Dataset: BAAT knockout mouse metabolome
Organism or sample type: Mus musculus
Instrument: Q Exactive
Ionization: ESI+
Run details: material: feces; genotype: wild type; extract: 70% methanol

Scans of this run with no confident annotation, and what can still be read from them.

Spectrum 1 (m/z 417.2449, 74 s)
417.244   0.95 (precursor);
304.160   0.14 (C11H22N5O5+ loss of C6H11NO);
287.134   0.11 (C11H19N4O5+ loss of C6H14N2O);
241.129   0.13 (C10H17N4O3+ loss of C7H16N2O3);
129.102   0.26 (C6H13N2O+);
112.087   0.22 (C5H10N3+);
84.081   0.33 (C5H10N+);
72.081   0.14 (C4H10N+);
70.065   1.00 (C4H8N+);
60.056   0.12
Interpretation: Tentatively Arg-Glu-Ile, CCC(C)C(NC(=O)C(CCC(=O)O)NC(=O)C(N)CCCN=C(N)N)C(=O)O or a related isomer (C17H32N6O6, [M+H]+). Likely class: Polypeptides.
Ranked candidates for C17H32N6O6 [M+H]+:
- Arg-Glu-Ile, CCC(C)C(NC(=O)C(CCC(=O)O)NC(=O)C(N)CCCN=C(N)N)C(=O)O: 18%
- Arg-Glu-Leu, CC(C)CC(NC(=O)C(CCC(=O)O)NC(=O)C(N)CCCN=C(N)N)C(=O)O: 11%
- something else: 71%

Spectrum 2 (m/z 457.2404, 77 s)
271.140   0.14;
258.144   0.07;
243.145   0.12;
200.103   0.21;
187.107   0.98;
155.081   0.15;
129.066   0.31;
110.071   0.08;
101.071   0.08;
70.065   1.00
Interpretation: Formula candidates: C19H33N6O7+ (82% of fragment height). Fragments with one fitting formula: 155.081 C7H11N2O2+, 129.066 C5H9N2O2+, 110.071 C5H8N3+, 101.071 C4H9N2O+, 70.065 C4H8N+.

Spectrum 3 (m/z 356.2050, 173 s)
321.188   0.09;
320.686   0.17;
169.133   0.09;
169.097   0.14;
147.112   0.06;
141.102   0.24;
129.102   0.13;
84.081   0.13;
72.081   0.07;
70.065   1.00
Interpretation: Fragments with one fitting formula: 169.133 C9H17N2O+, 169.097 C8H13N2O2+, 147.112 C6H15N2O2+, 141.102 C7H13N2O+, 129.102 C6H13N2O+, 84.081 C5H10N+, 72.081 C4H10N+, 70.065 C4H8N+.
